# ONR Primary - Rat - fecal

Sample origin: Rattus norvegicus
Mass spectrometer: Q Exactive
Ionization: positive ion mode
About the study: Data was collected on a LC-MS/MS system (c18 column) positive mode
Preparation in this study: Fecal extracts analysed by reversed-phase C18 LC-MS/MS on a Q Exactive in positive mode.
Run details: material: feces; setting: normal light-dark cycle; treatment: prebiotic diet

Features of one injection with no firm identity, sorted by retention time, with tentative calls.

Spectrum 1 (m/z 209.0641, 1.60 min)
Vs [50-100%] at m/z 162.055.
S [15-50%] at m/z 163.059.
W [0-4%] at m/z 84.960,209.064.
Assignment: Ion C10H10NO4+, likely [M+H]+ of C10H9NO4; structure open. What was isolated is the M+1 isotope of that ion. Confidence 0.83.

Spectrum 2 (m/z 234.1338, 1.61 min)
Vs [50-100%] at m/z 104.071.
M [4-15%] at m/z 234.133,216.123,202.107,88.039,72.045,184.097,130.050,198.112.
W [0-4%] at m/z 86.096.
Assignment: Tentatively Methyl pantothenate, COC(=O)CCNC(=O)C(O)C(C)(C)CO (C10H19NO5, [M+H]+). Confidence 0.63.
Peak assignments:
m/z 234.133 C10H20NO5+ (precursor)
m/z 216.123 C10H18NO4+
m/z 202.107 C9H16NO4+
m/z 198.112 C10H16NO3+
m/z 184.097 C9H14NO3+
m/z 130.050 C5H8NO3+
m/z 104.071 C4H10NO2+
m/z 88.039 C3H6NO2+
m/z 72.045 C3H6NO+
Ranked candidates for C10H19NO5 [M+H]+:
Methyl pantothenate, COC(=O)CCNC(=O)C(O)C(C)(C)CO, p=63%
something else, p=37%

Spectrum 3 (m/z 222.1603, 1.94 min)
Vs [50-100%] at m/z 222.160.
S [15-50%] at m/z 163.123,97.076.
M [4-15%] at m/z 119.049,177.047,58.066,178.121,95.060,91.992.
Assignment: Ion formula probably C12H20N3O+. Confidence 0.60.
Peak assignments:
m/z 222.160 C12H20N3O+ (precursor)
m/z 163.123 C10H15N2+
m/z 119.049 C8H7O+
m/z 97.076 C5H9N2+
m/z 95.060 C5H7N2+
m/z 58.066 C3H8N+

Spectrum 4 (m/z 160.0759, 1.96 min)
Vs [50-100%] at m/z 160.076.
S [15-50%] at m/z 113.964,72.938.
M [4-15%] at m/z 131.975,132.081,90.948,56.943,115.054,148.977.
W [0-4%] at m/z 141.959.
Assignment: Ion formula C10H10NO+; adduct and structure open. A better scan would help confirm this.

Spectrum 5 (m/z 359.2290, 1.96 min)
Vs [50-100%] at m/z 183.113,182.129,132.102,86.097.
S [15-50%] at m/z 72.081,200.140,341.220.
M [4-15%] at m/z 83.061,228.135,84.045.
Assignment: [M+H]+ of C16H30N4O5; a weak lead is Gln-Val-Leu, CC(C)CC(NC(=O)C(NC(=O)C(N)CCC(N)=O)C(C)C)C(=O)O or something close to it. Confidence 0.51.
Peak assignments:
m/z 341.220 C16H29N4O4+
m/z 228.135 C10H18N3O3+
m/z 200.140 C9H18N3O2+
m/z 183.113 C9H15N2O2+
m/z 182.129 C9H16N3O+
m/z 132.102 C6H14NO2+
m/z 86.097 C5H12N+
m/z 84.045 C4H6NO+
m/z 83.061 C4H7N2+
m/z 72.081 C4H10N+
Ranked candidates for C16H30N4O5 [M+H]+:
Gln-Val-Leu, CC(C)CC(NC(=O)C(NC(=O)C(N)CCC(N)=O)C(C)C)C(=O)O, p=33%
Gln-Val-Ile, CCC(C)C(NC(=O)C(NC(=O)C(N)CCC(N)=O)C(C)C)C(=O)O, p=12%
something else, p=55%

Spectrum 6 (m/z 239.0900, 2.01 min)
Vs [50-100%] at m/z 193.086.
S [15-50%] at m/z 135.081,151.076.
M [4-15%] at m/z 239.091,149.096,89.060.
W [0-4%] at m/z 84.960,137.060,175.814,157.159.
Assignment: Ion C12H15O5+, likely [M+H]+ of C12H14O5; structure open. Confidence 0.84.
Peak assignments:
m/z 239.091 C12H15O5+ (precursor)
m/z 193.086 C11H13O3+
m/z 151.076 C9H11O2+
m/z 149.096 C10H13O+
m/z 135.081 C9H11O+
m/z 89.060 C4H9O2+

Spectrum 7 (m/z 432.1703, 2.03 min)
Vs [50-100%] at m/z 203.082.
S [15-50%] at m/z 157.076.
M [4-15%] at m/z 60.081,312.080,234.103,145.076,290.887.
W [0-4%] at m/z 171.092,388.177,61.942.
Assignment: Tentative formulas, best first: C28H22N3O2+ (85% of fragment height). Top candidate: [M+H]+ of C28H21N3O2. If C28H22N3O2+: fragment formulas: 234.103 C15H12N3+, 203.082 C11H11N2O2+, 157.076 C10H9N2+, 145.076 C9H9N2+. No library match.

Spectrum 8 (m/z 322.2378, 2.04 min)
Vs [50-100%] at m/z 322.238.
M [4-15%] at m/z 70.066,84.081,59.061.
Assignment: Ion formula probably C19H32NO3+. Confidence 0.83.
Peak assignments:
m/z 322.238 C19H32NO3+ (precursor)
m/z 84.081 C5H10N+
m/z 70.066 C4H8N+
Ranked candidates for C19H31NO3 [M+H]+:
Cc1ccc(C)c(OCCOCCN2CC(C)OC(C)C2)c1C, p=12%
something else, p=88%

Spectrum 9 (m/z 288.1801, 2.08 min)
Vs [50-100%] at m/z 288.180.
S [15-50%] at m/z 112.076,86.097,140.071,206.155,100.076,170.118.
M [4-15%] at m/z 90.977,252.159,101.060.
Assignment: Ion C14H26NO5+, likely [M+H]+ of C14H25NO5; structure open. Confidence 0.85.
Peak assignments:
m/z 288.180 C14H26NO5+ (precursor)
m/z 252.159 C14H22NO3+
m/z 206.155 C13H20NO+
m/z 170.118 C9H16NO2+
m/z 140.071 C7H10NO2+
m/z 112.076 C6H10NO+
m/z 101.060 C5H9O2+
m/z 100.076 C5H10NO+
m/z 86.097 C5H12N+

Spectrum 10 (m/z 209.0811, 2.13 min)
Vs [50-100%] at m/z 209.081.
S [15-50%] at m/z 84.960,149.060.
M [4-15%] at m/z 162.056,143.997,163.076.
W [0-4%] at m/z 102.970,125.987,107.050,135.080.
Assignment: Ion formula probably C11H13O4+. A better scan would help confirm this.

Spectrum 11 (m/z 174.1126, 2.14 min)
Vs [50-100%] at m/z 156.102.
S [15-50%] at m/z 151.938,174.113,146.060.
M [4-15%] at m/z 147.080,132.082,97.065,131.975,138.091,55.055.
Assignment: Ion C8H16NO3+, likely [M+H]+ of C8H15NO3; structure open. Confidence 0.81.
Peak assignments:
m/z 174.113 C8H16NO3+ (precursor)
m/z 156.102 C8H14NO2+
m/z 138.091 C8H12NO+
m/z 97.065 C6H9O+
m/z 55.055 C4H7+

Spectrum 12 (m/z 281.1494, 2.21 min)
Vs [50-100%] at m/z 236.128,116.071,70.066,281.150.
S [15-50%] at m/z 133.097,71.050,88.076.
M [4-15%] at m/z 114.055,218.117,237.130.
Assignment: Ion formula probably C14H21N2O4+. Confidence 0.79.
Peak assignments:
m/z 281.150 C14H21N2O4+ (precursor)
m/z 236.128 C13H18NO3+
m/z 218.117 C13H16NO2+
m/z 133.097 C5H13N2O2+
m/z 116.071 C5H10NO2+
m/z 114.055 C5H8NO2+
m/z 88.076 C4H10NO+
m/z 71.050 C4H7O+
m/z 70.066 C4H8N+
Ranked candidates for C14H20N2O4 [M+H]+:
NCCCC(NC(Cc1ccccc1)C(=O)O)C(=O)O, p=17%
2-amino-5-[[2-(4-methoxyphenyl)acetyl]amino]pentanoic acid, COc1ccc(CC(=O)NCCCC(N)C(=O)O)cc1, p=7%
NCCCC(NC(=O)CCc1ccc(O)cc1)C(=O)O (in silico), p=3%
something else, p=73%

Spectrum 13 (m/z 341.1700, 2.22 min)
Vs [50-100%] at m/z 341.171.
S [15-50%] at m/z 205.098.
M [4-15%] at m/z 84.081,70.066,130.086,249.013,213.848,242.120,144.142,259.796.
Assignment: Ion formula C16H25N2O6+; adduct and structure open. A better scan would help confirm this. Confidence 0.96.
Peak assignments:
m/z 341.171 C16H25N2O6+ (precursor)
m/z 205.098 C11H13N2O2+
m/z 130.086 C6H12NO2+
m/z 84.081 C5H10N+
m/z 70.066 C4H8N+
Ranked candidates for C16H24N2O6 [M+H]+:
Miridesap, O=C(O)C1CCCN1C(=O)CCCCC(=O)N1CCCC1C(=O)O, p=11%
something else, p=89%

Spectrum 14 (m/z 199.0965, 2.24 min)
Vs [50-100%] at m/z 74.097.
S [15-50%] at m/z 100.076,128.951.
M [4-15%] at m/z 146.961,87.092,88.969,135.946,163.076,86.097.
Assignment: Ion formula probably C10H15O4+. Another ion of the same compound would help confirm this. Much of the strong signal is not assigned to this ion.

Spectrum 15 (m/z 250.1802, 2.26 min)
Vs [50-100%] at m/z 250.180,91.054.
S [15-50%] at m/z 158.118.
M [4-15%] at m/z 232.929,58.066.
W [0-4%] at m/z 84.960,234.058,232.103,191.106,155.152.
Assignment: Ion C15H24NO2+, likely [M]+ of C15H24NO2; structure open. Confidence 0.89.
Peak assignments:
m/z 250.180 C15H24NO2+ (precursor)
m/z 158.118 C8H16NO2+
m/z 91.054 C7H7+
m/z 58.066 C3H8N+
Ranked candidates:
C[N+](C)(CCCCCC(=O)O)Cc1ccccc1 as [M]+ (in silico), p=21%
8-(benzylamino)octanoic acid, O=C(O)CCCCCCCNCc1ccccc1 as [M+H]+, p=3%
something else, p=76%

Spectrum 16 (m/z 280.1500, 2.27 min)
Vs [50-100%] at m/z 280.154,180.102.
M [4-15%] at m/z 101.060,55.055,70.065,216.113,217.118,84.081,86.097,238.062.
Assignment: Fragments with one fitting formula: 101.060 C5H9O2+, 86.097 C5H12N+, 84.081 C5H10N+, 70.065 C4H8N+, 55.055 C4H7+. No formula scored well. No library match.

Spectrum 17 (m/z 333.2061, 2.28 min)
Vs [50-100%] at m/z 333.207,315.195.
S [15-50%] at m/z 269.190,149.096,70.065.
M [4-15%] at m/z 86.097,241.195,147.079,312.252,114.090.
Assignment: Losses from the precursor: CH2O2 + H2O to 269.190. Fragments with one fitting formula: 149.096 C10H13O+, 86.097 C5H12N+, 70.065 C4H8N+. Often a marker: 86.097 (leucine or isoleucine immonium), 70.065 (proline immonium); isomers are possible. No formula scored well. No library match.

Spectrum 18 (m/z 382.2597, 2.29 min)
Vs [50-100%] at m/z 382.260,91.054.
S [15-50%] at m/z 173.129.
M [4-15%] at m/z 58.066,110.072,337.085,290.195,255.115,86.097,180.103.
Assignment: Ion formula probably C21H36NO5+. A better scan would help confirm this. Confidence 0.74.
Peak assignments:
m/z 382.260 C21H36NO5+ (precursor)
m/z 180.103 C10H14NO2+
m/z 91.054 C7H7+
m/z 86.097 C5H12N+
m/z 58.066 C3H8N+

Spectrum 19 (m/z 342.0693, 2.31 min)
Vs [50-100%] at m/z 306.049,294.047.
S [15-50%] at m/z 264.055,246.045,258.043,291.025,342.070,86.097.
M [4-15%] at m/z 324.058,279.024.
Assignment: Losses from the precursor: 2 H2O to 306.049. Fragments with one fitting formula: 86.097 C5H12N+. Often a marker: 86.097 (leucine or isoleucine immonium); isomers are possible. No formula scored well. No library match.

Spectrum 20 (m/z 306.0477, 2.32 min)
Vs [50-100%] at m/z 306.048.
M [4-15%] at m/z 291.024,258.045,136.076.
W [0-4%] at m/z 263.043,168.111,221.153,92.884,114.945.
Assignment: Losses from the precursor: HNCO to 263.043, CH4S to 258.045. Tentative formulas, best first: C13H18Cl2NOS+ (64% of fragment height). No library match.

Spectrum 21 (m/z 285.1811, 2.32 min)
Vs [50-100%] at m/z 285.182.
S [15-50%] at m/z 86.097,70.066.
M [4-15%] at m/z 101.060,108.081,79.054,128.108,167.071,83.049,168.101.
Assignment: Ion formula probably C14H25N2O4+. This spectrum alone may not be enough to confirm it. Confidence 0.70.
Peak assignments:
m/z 285.182 C14H25N2O4+ (precursor)
m/z 167.071 C9H11O3+
m/z 128.108 C7H14NO+
m/z 108.081 C7H10N+
m/z 101.060 C5H9O2+
m/z 86.097 C5H12N+
m/z 83.049 C5H7O+
m/z 79.054 C6H7+
m/z 70.066 C4H8N+

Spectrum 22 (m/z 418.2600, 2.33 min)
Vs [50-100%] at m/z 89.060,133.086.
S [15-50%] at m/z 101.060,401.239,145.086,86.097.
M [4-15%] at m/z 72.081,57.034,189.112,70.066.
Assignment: Fragments with one fitting formula: 145.086 C7H13O3+, 133.086 C6H13O3+, 101.060 C5H9O2+, 89.060 C4H9O2+, 86.097 C5H12N+, 72.081 C4H10N+, 70.066 C4H8N+, 57.034 C3H5O+. Often a marker: 133.086 (polyethylene glycol unit), 89.060 (polyethylene glycol unit), 86.097 (leucine or isoleucine immonium); isomers are possible. Tentative formulas, best first: C24H36NO5+ (68% of fragment height). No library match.

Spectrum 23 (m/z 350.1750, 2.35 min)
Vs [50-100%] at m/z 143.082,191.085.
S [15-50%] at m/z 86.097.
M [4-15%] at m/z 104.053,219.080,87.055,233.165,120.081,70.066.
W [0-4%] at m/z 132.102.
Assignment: Ion C14H28N3O5S+, likely [M+H]+ of C14H27N3O5S; structure open. Confidence 0.99.
Peak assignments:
m/z 219.080 C8H15N2O3S+
m/z 191.085 C7H15N2O2S+
m/z 143.082 C6H11N2O2+
m/z 120.081 C8H10N+
m/z 104.053 C4H10NS+
m/z 87.055 C3H7N2O+
m/z 86.097 C5H12N+
m/z 70.066 C4H8N+
Ranked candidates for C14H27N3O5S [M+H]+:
Ser-Met-Leu, CSCCC(NC(=O)C(N)CO)C(=O)NC(CC(C)C)C(=O)O, p=20%
Ser-Met-Ile, CCC(C)C(NC(=O)C(CCSC)NC(=O)C(N)CO)C(=O)O, p=10%
something else, p=70%

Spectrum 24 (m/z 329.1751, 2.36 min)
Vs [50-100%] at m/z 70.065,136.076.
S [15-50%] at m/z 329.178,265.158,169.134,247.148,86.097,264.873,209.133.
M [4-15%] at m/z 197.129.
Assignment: Fragments with one fitting formula: 169.134 C9H17N2O+, 136.076 C8H10NO+, 86.097 C5H12N+, 70.065 C4H8N+. Often a marker: 136.076 (tyrosine immonium), 86.097 (leucine or isoleucine immonium), 70.065 (proline immonium); isomers are possible. No formula scored well. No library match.

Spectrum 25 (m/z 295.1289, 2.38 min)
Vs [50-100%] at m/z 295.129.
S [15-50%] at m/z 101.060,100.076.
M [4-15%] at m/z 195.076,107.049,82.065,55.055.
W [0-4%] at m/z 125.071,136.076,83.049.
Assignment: Ion formula probably C14H19N2O5+. Confidence 0.69.
Peak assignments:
m/z 295.129 C14H19N2O5+ (precursor)
m/z 195.076 C9H11N2O3+
m/z 136.076 C8H10NO+
m/z 125.071 C6H9N2O+
m/z 107.049 C7H7O+
m/z 101.060 C5H9O2+
m/z 100.076 C5H10NO+
m/z 83.049 C5H7O+
m/z 82.065 C5H8N+
m/z 55.055 C4H7+

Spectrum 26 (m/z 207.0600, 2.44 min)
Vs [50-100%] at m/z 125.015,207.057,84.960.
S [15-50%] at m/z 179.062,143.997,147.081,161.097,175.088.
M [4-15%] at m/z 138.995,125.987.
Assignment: Probably not a sample metabolite as such: calcium adduct ion, CaC6H17NO2S+. Confidence 0.65.

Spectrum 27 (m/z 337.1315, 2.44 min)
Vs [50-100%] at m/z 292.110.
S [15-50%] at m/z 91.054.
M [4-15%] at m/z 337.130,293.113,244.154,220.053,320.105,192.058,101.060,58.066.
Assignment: Losses from the precursor: CH3NO to 292.110. Fragments with one fitting formula: 91.054 C7H7+. Often a marker: 91.054 (benzyl or tropylium); isomers are possible. Tentative formulas, best first: C17H22ClN2O3+ (79% of fragment height). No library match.

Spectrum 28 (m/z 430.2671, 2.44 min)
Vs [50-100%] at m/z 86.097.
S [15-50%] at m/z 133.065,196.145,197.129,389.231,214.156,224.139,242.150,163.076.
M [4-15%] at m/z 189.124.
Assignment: Ion C19H36N5O6+, likely [M+H]+ of C19H35N5O6; structure open. Likely class: Polypeptides. Confidence 0.87.
Peak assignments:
m/z 242.150 C11H20N3O3+
m/z 224.139 C11H18N3O2+
m/z 214.156 C10H20N3O2+
m/z 197.129 C10H17N2O2+
m/z 196.145 C10H18N3O+
m/z 189.124 C8H17N2O3+
m/z 163.076 C10H11O2+
m/z 133.065 C9H9O+
m/z 86.097 C5H12N+
Ranked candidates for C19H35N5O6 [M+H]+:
CC(C)CC(NC(=O)C(N)CCC(N)=O)C(=O)NC(CC(C)C)C(=O)NCC(=O)O, p=17%
something else, p=83%

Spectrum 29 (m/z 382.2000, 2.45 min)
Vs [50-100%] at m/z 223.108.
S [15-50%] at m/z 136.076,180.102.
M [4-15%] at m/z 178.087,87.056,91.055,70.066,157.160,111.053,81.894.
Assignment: Fragments with one fitting formula: 136.076 C8H10NO+, 91.055 C7H7+, 87.056 C3H7N2O+, 70.066 C4H8N+. Often a marker: 136.076 (tyrosine immonium); isomers are possible. Tentative formulas, best first: C18H29ClN5O2+ (78% of fragment height). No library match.

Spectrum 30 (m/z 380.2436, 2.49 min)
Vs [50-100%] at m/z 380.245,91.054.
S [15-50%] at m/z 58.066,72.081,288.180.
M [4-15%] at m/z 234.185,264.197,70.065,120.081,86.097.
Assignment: Ion formula probably C21H34NO5+. Confidence 0.79.
Peak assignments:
m/z 380.245 C21H34NO5+ (precursor)
m/z 288.180 C14H26NO5+
m/z 264.197 C16H26NO2+
m/z 234.185 C15H24NO+
m/z 120.081 C8H10N+
m/z 91.054 C7H7+
m/z 86.097 C5H12N+
m/z 72.081 C4H10N+
m/z 70.065 C4H8N+
m/z 58.066 C3H8N+

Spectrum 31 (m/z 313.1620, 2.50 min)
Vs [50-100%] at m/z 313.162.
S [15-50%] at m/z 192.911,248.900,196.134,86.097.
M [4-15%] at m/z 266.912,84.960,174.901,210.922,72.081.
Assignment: Fragments with one fitting formula: 86.097 C5H12N+, 72.081 C4H10N+. Often a marker: 86.097 (leucine or isoleucine immonium); isomers are possible. No formula scored well. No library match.

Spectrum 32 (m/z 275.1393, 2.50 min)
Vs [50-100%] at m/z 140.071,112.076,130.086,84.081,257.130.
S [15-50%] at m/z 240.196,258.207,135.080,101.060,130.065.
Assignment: Ion C15H19N2O3+, likely [M+H]+ of C15H18N2O3; structure open. A better scan would help confirm this. Confidence 0.88.
Peak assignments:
m/z 257.130 C15H17N2O2+
m/z 140.071 C7H10NO2+
m/z 135.080 C9H11O+
m/z 130.086 C6H12NO2+
m/z 130.065 C9H8N+
m/z 112.076 C6H10NO+
m/z 101.060 C5H9O2+
m/z 84.081 C5H10N+

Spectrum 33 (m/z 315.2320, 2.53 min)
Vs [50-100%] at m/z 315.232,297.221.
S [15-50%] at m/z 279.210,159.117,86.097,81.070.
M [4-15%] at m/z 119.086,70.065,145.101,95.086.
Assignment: Losses from the precursor: 2 H2O to 279.210. Fragments with one fitting formula: 159.117 C12H15+, 145.101 C11H13+, 119.086 C9H11+, 95.086 C7H11+, 86.097 C5H12N+, 81.070 C6H9+, 70.065 C4H8N+. Often a marker: 86.097 (leucine or isoleucine immonium), 70.065 (proline immonium); isomers are possible. No formula scored well. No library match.

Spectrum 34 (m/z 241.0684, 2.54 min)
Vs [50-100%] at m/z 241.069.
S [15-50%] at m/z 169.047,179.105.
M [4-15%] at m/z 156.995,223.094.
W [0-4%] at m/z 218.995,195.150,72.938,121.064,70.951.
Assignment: Ion C9H14NaO6+, likely [M+Na]+ of C9H14O6; structure open.
